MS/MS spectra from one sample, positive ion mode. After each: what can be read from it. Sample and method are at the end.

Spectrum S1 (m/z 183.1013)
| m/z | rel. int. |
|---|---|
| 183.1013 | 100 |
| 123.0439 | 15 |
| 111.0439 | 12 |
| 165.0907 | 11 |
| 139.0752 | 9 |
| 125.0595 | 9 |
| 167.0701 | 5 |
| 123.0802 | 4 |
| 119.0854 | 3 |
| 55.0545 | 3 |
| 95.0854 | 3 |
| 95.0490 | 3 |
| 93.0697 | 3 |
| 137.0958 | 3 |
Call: Ion C10H15O3+, likely [M+H]+ of C10H14O3; structure open. Confidence 0.86. Elutes at 6.1 min.
Peak formulas, by exact mass: m/z 183.1013 precursor; m/z 167.0701 C9H11O3+ (loss of CH4); m/z 165.0907 C10H13O2+ (loss of H2O); m/z 139.0752 C8H11O2+ (loss of C2H4O); m/z 137.0958 C9H13O+ (loss of CH2O2); m/z 125.0595 C7H9O2+ (loss of C3H6O); m/z 123.0802 C8H11O+ (loss of C2H4O2); m/z 123.0439 C7H7O2+ (loss of C3H8O); m/z 119.0854 C9H11+ (loss of CH2O2 + H2O); m/z 111.0439 C6H7O2+ (loss of C4H8O); m/z 95.0854 C7H11+ (loss of C3H4O3); m/z 95.0490 C6H7O+ (loss of C4H8O2); m/z 93.0697 C7H9+ (loss of C3H6O3); m/z 55.0545 C4H7+

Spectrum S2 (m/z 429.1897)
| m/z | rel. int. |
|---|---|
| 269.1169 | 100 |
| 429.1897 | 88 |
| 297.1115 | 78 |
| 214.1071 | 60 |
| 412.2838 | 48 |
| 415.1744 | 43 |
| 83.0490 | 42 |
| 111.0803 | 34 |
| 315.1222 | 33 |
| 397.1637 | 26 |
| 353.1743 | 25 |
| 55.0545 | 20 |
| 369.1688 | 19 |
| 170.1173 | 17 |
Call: Tentative composition C24H29O7+. Confidence 0.79. Elutes at 6.1 min.
Peak formulas, by exact mass: m/z 429.1897 precursor; m/z 415.1744 C23H27O7+ (loss of CH2); m/z 397.1637 C23H25O6+ (loss of CH4O); m/z 369.1688 C22H25O5+ (loss of C2H4O2); m/z 353.1743 C22H25O4+ (loss of C2H4O3); m/z 315.1222 C18H19O5+; m/z 297.1115 C18H17O4+; m/z 269.1169 C17H17O3+; m/z 111.0803 C7H11O+; m/z 83.0490 C5H7O+; m/z 55.0545 C4H7+

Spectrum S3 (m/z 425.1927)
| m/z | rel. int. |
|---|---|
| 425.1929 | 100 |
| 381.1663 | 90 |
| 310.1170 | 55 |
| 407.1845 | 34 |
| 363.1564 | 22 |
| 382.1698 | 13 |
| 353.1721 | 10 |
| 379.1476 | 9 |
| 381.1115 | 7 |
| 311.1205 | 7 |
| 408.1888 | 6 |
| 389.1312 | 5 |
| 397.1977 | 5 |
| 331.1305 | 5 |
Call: Ion C23H30NaO6+, likely [M+Na]+ of C23H30O6; structure open. A better scan would help confirm this. Confidence 0.72. Elutes at 6.1 min.
Peak formulas, by exact mass: m/z 425.1929 precursor; m/z 397.1977 C22H30NaO5+ (loss of CO); m/z 381.1663 C21H26NaO5+ (loss of C2H4O); m/z 363.1564 C21H24NaO4+ (loss of C2H6O2); m/z 353.1721 C20H26NaO4+ (loss of C3H4O2); m/z 310.1170 C17H19NaO4+•

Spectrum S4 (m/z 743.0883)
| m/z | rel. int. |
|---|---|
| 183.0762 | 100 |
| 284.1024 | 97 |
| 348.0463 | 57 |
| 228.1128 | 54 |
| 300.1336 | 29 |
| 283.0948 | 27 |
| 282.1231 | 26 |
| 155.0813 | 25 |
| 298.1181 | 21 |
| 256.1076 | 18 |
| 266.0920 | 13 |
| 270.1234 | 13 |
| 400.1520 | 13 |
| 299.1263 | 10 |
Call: Low-mass fragments fit 155.0813 C7H11N2O2+. Elutes at 6.1 min.

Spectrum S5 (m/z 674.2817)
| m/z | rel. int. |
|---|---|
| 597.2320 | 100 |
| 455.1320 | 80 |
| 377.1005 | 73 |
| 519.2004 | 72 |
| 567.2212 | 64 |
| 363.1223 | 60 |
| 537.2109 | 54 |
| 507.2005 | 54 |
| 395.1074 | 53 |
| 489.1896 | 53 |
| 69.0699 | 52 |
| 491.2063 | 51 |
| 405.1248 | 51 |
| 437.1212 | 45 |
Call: Tentative composition C34H44NO13+. This ion alone may not settle the call. Confidence 0.52. Elutes at 6.1 min.
Peak formulas, by exact mass: m/z 597.2320 C32H37O11+ (loss of C2H7NO2); m/z 567.2212 C31H35O10+; m/z 537.2109 C30H33O9+; m/z 507.2005 C29H31O8+; m/z 491.2063 C29H31O7+; m/z 455.1320 C24H23O9+; m/z 437.1212 C24H21O8+; m/z 405.1248 C16H23NO11+•; m/z 377.1005 C22H17O6+; m/z 363.1223 C22H19O5+; m/z 69.0699 C5H9+

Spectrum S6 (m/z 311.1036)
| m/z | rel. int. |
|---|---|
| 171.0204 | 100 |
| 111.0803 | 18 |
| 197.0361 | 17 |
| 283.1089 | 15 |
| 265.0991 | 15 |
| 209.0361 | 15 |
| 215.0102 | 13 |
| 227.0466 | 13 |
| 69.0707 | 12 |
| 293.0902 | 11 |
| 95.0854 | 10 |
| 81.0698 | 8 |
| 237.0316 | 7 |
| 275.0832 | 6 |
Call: Tentative formulas, best first: C15H20O5P+ (87% of fragment height). Neutral losses: CO to 283.1089, CH2O2 to 265.0991. Low-mass fragments fit 111.0803 C7H11O+, 95.0854 C7H11+, 81.0698 C6H9+. Elutes at 6.1 min.

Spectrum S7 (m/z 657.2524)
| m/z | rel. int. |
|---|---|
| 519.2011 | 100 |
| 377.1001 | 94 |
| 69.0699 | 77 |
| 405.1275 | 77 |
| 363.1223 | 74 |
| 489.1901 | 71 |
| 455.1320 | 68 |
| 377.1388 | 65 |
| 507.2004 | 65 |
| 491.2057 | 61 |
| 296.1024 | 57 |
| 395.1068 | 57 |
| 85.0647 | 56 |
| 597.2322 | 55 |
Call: Ion C34H41O13+, likely [M+H]+ of C34H40O13; structure open. Confidence 0.82. Elutes at 6.1 min.
Peak formulas, by exact mass: m/z 597.2322 C32H37O11+ (loss of C2H4O2); m/z 519.2011 C30H31O8+; m/z 507.2004 C29H31O8+; m/z 491.2057 C29H31O7+; m/z 489.1901 C29H29O7+; m/z 455.1320 C24H23O9+; m/z 377.1388 C23H21O5+; m/z 377.1001 C22H17O6+; m/z 363.1223 C22H19O5+; m/z 85.0647 C5H9O+; m/z 69.0699 C5H9+

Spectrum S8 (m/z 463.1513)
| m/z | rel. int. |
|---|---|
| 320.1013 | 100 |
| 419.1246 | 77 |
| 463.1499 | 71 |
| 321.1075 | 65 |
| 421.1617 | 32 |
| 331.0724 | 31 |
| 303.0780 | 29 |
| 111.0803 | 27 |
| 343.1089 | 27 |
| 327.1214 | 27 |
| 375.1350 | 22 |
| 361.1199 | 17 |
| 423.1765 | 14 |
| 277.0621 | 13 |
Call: Tentative composition C24H28ClO7+. A better scan would help confirm this. Confidence 0.75. Elutes at 6.2 min.
Peak formulas, by exact mass: m/z 463.1499 precursor; m/z 419.1246 C22H24ClO6+ (loss of C2H4O); m/z 375.1350 C21H24ClO4+ (loss of C3H4O3); m/z 361.1199 C20H22ClO4+; m/z 343.1089 C20H20ClO3+; m/z 331.0724 C18H16ClO4+; m/z 320.1013 C14H21ClO6+•; m/z 303.0780 C17H16ClO3+; m/z 277.0621 C15H14ClO3+; m/z 111.0803 C7H11O+

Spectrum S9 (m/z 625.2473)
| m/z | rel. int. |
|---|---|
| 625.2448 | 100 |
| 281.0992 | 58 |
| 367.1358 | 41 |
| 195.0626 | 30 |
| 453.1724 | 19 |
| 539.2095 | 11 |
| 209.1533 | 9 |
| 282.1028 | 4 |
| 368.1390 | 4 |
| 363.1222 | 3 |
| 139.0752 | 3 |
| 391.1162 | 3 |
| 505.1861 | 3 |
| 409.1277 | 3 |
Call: [M+Na]+ of C28H42O14; best candidate, uncertain: CC1CC(=O)OC(C)CC(=O)OC(C)CC(=O)OC(C)CC(=O)OC(C)CC(=O)OC(C)CC(=O)OC(C)CC(=O)O1. Likely class: Carboxylic acids and derivatives. Confidence 0.56. Elutes at 6.2 min.
Peak formulas, by exact mass: m/z 625.2448 precursor; m/z 453.1724 C20H30NaO10+; m/z 367.1358 C16H24NaO8+; m/z 281.0992 C12H18NaO6+; m/z 209.1533 C13H21O2+; m/z 195.0626 C8H12NaO4+; m/z 139.0752 C8H11O2+
Candidates for C28H42O14 [M+Na]+, with the chance of each: CC1CC(=O)OC(C)CC(=O)OC(C)CC(=O)OC(C)CC(=O)OC(C)CC(=O)OC(C)CC(=O)OC(C)CC(=O)O1: 0.56; CCC1OC(=O)C(CC)OC(=O)C(CC)OC(=O)C(CC)OC(=O)C(CC)OC(=O)C(CC)OC(=O)C(CC)OC1=O: 0.06; none of these: 0.38

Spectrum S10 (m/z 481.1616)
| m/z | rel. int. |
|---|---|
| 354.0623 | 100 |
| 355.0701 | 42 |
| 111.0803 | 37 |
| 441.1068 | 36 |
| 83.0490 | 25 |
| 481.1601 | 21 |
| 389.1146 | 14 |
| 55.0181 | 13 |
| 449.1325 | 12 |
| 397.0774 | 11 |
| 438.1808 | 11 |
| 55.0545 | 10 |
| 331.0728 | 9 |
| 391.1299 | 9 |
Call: Ion formula C24H30ClO8+; adduct and structure open. A better scan would help confirm this. Much of the strong signal is not assigned to this ion. Elutes at 6.2 min.

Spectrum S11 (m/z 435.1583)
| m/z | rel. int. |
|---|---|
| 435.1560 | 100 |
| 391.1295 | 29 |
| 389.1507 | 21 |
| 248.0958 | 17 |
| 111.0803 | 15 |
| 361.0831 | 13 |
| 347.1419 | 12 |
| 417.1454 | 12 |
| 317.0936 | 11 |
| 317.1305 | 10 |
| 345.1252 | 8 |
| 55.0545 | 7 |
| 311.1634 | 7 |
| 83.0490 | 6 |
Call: Reads as metal adduct ion. Confidence 0.63. Elutes at 6.2 min.

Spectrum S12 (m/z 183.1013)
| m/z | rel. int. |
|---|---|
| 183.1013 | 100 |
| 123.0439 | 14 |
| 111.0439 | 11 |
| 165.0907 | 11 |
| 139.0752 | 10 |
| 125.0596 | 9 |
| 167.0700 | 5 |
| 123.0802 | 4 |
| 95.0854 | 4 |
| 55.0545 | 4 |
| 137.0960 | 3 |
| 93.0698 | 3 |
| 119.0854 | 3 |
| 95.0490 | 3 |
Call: Ion C10H15O3+, likely [M+H]+ of C10H14O3; structure open. Confidence 0.86. Elutes at 6.3 min.
Peak formulas, by exact mass: m/z 183.1013 precursor; m/z 167.0700 C9H11O3+ (loss of CH4); m/z 165.0907 C10H13O2+ (loss of H2O); m/z 139.0752 C8H11O2+ (loss of C2H4O); m/z 137.0960 C9H13O+ (loss of CH2O2); m/z 125.0596 C7H9O2+ (loss of C3H6O); m/z 123.0802 C8H11O+ (loss of C2H4O2); m/z 123.0439 C7H7O2+ (loss of C3H8O); m/z 119.0854 C9H11+ (loss of CH2O2 + H2O); m/z 111.0439 C6H7O2+ (loss of C4H8O); m/z 95.0854 C7H11+ (loss of C3H4O3); m/z 95.0490 C6H7O+ (loss of C4H8O2); m/z 93.0698 C7H9+ (loss of C3H6O3); m/z 55.0545 C4H7+

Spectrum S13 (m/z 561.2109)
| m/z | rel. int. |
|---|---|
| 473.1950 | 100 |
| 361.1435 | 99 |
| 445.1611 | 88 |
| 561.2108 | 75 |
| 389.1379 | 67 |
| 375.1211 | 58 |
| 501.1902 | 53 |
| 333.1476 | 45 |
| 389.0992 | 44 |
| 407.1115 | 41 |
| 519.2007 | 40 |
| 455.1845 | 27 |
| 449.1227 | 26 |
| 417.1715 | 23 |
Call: Tentative composition C32H33O9+. This ion alone may not settle the call. Confidence 0.78. Elutes at 6.3 min.
Peak formulas, by exact mass: m/z 561.2108 precursor; m/z 519.2007 C30H31O8+ (loss of C2H2O); m/z 501.1902 C30H29O7+ (loss of C2H4O2); m/z 473.1950 C29H29O6+ (loss of C3H4O3); m/z 455.1845 C29H27O5+; m/z 449.1227 C25H21O8+; m/z 407.1115 C23H19O7+; m/z 389.1379 C24H21O5+; m/z 375.1211 C23H19O5+; m/z 361.1435 C23H21O4+; m/z 333.1476 C22H21O3+

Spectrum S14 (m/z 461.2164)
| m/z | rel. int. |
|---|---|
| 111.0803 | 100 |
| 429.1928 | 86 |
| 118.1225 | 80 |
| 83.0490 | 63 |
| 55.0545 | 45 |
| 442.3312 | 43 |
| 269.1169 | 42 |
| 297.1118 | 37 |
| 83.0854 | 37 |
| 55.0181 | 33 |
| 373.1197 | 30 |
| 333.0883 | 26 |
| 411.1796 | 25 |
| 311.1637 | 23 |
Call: Ion C25H33O8+, likely [M+H]+ of C25H32O8; structure open. Confidence 0.82. Elutes at 6.3 min.
Peak formulas, by exact mass: m/z 411.1796 C24H27O6+ (loss of CH6O2); m/z 311.1637 C20H23O3+; m/z 297.1118 C18H17O4+; m/z 269.1169 C17H17O3+; m/z 111.0803 C7H11O+; m/z 83.0854 C6H11+; m/z 83.0490 C5H7O+; m/z 55.0545 C4H7+; m/z 55.0181 C3H3O+

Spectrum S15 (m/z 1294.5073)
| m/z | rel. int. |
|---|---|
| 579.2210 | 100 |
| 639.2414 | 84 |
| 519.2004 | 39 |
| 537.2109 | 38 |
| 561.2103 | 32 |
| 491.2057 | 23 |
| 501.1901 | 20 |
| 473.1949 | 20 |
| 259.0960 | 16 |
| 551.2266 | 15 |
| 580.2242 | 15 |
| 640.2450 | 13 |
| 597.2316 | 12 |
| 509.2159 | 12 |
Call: Ion formula C68H80NO24+; adduct and structure open. This ion alone may not settle the call. Much of the strong signal is not assigned to this ion. Elutes at 6.4 min.

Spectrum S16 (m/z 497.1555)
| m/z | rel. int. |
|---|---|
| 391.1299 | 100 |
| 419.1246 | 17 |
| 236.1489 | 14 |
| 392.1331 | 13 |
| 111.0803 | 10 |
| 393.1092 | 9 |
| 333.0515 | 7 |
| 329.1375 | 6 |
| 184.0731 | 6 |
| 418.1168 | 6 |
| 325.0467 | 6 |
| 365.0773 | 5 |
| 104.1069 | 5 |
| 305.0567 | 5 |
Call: Low-mass fragments fit 111.0803 C7H11O+, 104.1069 C5H14NO+. Elutes at 6.5 min.

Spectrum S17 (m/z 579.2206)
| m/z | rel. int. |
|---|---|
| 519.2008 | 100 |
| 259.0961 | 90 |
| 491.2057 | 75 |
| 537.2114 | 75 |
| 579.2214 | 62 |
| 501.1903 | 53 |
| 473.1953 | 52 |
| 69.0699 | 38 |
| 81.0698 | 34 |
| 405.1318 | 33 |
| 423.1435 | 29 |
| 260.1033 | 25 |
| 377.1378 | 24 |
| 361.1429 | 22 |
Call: Ion C32H35O10+, likely [M+H]+ of C32H34O10; structure open. Confidence 0.73. Elutes at 6.5 min.
Peak formulas, by exact mass: m/z 579.2214 precursor; m/z 537.2114 C30H33O9+ (loss of C2H2O); m/z 519.2008 C30H31O8+ (loss of C2H4O2); m/z 501.1903 C30H29O7+ (loss of C2H6O3); m/z 491.2057 C29H31O7+ (loss of C3H4O3); m/z 473.1953 C29H29O6+; m/z 423.1435 C24H23O7+; m/z 405.1318 C24H21O6+; m/z 377.1378 C23H21O5+; m/z 361.1429 C23H21O4+; m/z 260.1033 C15H16O4+•; m/z 259.0961 C15H15O4+; m/z 81.0698 C6H9+; m/z 69.0699 C5H9+

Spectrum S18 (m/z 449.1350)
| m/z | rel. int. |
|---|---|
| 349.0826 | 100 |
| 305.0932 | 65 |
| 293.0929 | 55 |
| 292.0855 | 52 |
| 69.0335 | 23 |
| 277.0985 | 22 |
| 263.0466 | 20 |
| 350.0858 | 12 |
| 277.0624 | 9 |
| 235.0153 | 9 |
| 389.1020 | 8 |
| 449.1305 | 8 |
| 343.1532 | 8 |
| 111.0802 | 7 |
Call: Tentative formulas, best first: C19H26N2NaO7S+ (93% of fragment height). Low-mass fragments fit 111.0802 C7H11O+, 69.0335 C4H5O+. Elutes at 6.5 min.

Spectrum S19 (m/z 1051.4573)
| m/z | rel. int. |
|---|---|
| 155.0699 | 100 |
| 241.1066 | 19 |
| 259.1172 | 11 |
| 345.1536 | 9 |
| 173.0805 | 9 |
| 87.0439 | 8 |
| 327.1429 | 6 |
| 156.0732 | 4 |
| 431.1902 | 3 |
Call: Tentative composition C48H75O25+. Likely class: Carboxylic acids and derivatives. Confidence 0.83. Elutes at 6.5 min.
Peak formulas, by exact mass: m/z 345.1536 C16H25O8+; m/z 327.1429 C16H23O7+; m/z 259.1172 C12H19O6+; m/z 241.1066 C12H17O5+; m/z 173.0805 C8H13O4+; m/z 155.0699 C8H11O3+; m/z 87.0439 C4H7O2+

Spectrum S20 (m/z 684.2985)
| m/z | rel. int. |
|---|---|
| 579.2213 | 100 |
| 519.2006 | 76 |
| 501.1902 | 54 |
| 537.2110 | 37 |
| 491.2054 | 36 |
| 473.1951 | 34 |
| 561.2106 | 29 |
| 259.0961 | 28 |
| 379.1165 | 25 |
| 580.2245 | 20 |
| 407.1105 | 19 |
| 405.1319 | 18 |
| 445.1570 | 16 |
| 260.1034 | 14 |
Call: Unassigned. Elutes at 6.5 min.

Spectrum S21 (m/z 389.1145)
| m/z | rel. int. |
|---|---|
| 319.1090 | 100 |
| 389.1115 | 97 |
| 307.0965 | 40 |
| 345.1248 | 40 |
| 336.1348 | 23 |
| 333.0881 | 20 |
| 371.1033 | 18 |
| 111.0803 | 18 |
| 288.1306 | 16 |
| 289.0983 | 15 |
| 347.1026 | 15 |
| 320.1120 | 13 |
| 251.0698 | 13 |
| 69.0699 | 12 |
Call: Tentative formulas, best first: C21H22ClO5+ (84% of fragment height). Neutral losses: H2O to 371.1033, CO2 to 345.1248. Low-mass fragments fit 111.0803 C7H11O+, 69.0699 C5H9+. Elutes at 6.5 min.

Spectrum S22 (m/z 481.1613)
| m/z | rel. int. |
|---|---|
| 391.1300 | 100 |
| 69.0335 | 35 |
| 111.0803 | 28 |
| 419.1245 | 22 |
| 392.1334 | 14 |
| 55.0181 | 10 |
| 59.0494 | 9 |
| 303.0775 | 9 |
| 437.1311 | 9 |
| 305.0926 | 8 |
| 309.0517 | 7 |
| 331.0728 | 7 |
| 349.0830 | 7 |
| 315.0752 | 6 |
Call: Likely iron adduct ion: FeC18H35NO10+. Confidence 0.51. Elutes at 6.6 min.

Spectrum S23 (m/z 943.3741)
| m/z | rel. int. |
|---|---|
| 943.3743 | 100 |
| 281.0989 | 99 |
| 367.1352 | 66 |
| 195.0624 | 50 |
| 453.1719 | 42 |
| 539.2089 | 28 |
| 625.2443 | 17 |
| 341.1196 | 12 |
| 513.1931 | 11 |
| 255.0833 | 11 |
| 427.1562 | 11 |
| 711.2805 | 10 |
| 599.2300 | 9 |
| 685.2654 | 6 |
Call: Ion C42H64NaO22+, likely [M+Na]+ of C42H64O22; structure open. Confidence 0.75. Elutes at 6.6 min.
Peak formulas, by exact mass: m/z 943.3743 precursor; m/z 711.2805 C32H48NaO16+; m/z 685.2654 C30H46NaO16+; m/z 625.2443 C28H42NaO14+; m/z 539.2089 C24H36NaO12+; m/z 513.1931 C22H34NaO12+; m/z 453.1719 C20H30NaO10+; m/z 427.1562 C18H28NaO10+; m/z 367.1352 C16H24NaO8+; m/z 341.1196 C14H22NaO8+; m/z 281.0989 C12H18NaO6+; m/z 255.0833 C10H16NaO6+; m/z 195.0624 C8H12NaO4+
Candidates for C42H64O22 [M+Na]+, with the chance of each: CC(=O)OC(C)CC(=O)OC(C)CC(=O)OC(C)CC(=O)OC(C)CC(=O)OC(C)CC(=O)OC(C)CC(=O)OC(C)CC(=O)OC(C)CC(=O)OC(C)CC(=O)OC(C)CC(=O)O (in silico): 0.18; none of these: 0.82

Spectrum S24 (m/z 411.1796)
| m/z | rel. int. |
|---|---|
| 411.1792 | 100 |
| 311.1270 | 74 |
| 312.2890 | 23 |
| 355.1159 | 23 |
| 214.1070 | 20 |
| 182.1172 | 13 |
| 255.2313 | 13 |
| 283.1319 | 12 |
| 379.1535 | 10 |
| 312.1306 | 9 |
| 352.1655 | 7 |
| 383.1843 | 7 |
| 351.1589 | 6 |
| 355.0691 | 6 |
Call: Tentative composition C24H27O6+. Confidence 0.90. Elutes at 6.6 min.
Peak formulas, by exact mass: m/z 411.1792 precursor; m/z 383.1843 C23H27O5+ (loss of CO); m/z 379.1535 C23H23O5+ (loss of CH4O); m/z 355.1159 C20H19O6+ (loss of C4H8); m/z 352.1655 C22H24O4+•; m/z 351.1589 C22H23O4+ (loss of C2H4O2); m/z 311.1270 C19H19O4+; m/z 283.1319 C18H19O3+

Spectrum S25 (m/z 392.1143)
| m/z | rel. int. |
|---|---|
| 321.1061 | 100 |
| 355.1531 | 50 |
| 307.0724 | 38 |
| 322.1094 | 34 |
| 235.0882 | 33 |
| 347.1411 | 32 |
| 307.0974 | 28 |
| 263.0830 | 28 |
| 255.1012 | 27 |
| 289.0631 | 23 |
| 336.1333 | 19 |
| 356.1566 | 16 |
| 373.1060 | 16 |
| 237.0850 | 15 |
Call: Unknown. Elutes at 6.6 min.

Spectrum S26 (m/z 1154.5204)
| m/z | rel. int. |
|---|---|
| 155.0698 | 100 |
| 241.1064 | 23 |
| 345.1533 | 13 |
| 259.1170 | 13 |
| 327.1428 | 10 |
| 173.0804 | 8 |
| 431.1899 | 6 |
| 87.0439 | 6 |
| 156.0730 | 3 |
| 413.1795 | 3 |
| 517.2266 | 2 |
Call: Ion C52H84NO27+, likely [M+NH4]+ of C52H80O27; structure open. Likely class: Carboxylic acids and derivatives. Confidence 0.88. Elutes at 6.7 min.
Peak formulas, by exact mass: m/z 431.1899 C20H31O10+; m/z 345.1533 C16H25O8+; m/z 327.1428 C16H23O7+; m/z 259.1170 C12H19O6+; m/z 241.1064 C12H17O5+; m/z 173.0804 C8H13O4+; m/z 155.0698 C8H11O3+; m/z 87.0439 C4H7O2+
Candidates for C52H80O27 [M+NH4]+, with the chance of each: CC(O)CC(=O)OC(C)CC(=O)OC(C)CC(=O)OC(C)CC(=O)OC(C)CC(=O)OC(C)CC(=O)OC(C)CC(=O)OC(C)CC(=O)OC(C)CC(=O)OC(C)CC(=O)OC(C)CC(=O)OC(C)CC(=O)OC(C)CC(=O)O (in silico): 0.19; none of these: 0.81

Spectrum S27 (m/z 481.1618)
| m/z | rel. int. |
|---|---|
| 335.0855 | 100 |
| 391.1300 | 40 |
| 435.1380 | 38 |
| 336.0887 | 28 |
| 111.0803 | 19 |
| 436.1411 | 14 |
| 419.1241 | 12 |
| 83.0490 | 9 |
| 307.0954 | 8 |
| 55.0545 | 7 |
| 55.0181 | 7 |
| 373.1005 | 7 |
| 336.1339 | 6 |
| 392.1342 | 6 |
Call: Low-mass fragments fit 111.0803 C7H11O+, 83.0490 C5H7O+, 55.0545 C4H7+, 55.0181 C3H3O+. Elutes at 6.7 min.

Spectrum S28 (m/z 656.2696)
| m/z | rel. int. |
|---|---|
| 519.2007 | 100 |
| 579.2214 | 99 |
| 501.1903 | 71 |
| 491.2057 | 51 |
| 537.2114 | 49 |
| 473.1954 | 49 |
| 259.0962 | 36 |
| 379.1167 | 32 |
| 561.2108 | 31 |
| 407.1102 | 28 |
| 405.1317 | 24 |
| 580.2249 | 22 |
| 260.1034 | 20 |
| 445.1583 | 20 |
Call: [M+NH4]+ of C34H38O12; a weak lead is Cochliodone A, CC(=O)OC1(C)C(=O)C2=COC3(CCCC(C)O3)CC2=C(C2=C3CC4(CCCC(C)O4)OC=C3C(=O)C(C)(OC(C)=O)C2=O)C1=O or something close to it. Confidence 0.56. Elutes at 6.8 min.
Peak formulas, by exact mass: m/z 579.2214 C32H35O10+ (loss of C2H7NO2); m/z 561.2108 C32H33O9+ (loss of C2H9NO3); m/z 537.2114 C30H33O9+; m/z 519.2007 C30H31O8+; m/z 491.2057 C29H31O7+; m/z 473.1954 C29H29O6+; m/z 445.1583 C19H27NO11+•; m/z 407.1102 C23H19O7+; m/z 405.1317 C24H21O6+; m/z 379.1167 C22H19O6+; m/z 260.1034 C15H16O4+•; m/z 259.0962 C15H15O4+
Candidates for C34H38O12 [M+NH4]+, with the chance of each: Cochliodone A, CC(=O)OC1(C)C(=O)C2=COC3(CCCC(C)O3)CC2=C(C2=C3CC4(CCCC(C)O4)OC=C3C(=O)C(C)(OC(C)=O)C2=O)C1=O: 0.43; Cochliodone H, CC(=O)OC1(C)C(=O)C2=COC(CCCC(C)O)=CC2=C(C2=C3CC4(CCCC(C)O4)OC=C3C(=O)C(C)(OC(C)=O)C2=O)C1=O: 0.11; none of these: 0.46

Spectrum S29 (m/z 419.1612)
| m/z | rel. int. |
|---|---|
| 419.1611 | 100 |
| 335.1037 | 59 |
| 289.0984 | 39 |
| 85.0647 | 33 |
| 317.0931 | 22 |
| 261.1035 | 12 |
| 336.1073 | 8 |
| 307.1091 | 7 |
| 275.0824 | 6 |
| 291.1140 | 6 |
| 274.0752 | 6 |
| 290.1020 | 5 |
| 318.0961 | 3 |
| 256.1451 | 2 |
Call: Tentative formulas, best first: C21H24FN2O6+ (95% of fragment height); C23H28ClO5+ (88% of fragment height). If right, neutral C21H23FN2O6, [M+H]+. If C21H24FN2O6+: fragments: 335.1037 C16H16FN2O5+, 317.0931 C16H14FN2O4+, 307.1091 C15H16FN2O4+, 291.1140 C15H16FN2O3+, 289.0984 C15H14FN2O3+, 275.0824 C14H12FN2O3+, 261.1035 C14H14FN2O2+, 85.0647 C5H9O+. Elutes at 6.8 min.

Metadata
Source: Alternaria
Instrument: Q Exactive
Preparation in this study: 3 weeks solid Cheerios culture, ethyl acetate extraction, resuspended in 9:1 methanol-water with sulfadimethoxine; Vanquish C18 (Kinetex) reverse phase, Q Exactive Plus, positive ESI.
Time: 3 weeks
Method: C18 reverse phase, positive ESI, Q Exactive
Extract: ethyl acetate
Material: fungal culture extract
Title: Chemical and Genetic Fungal Diversity
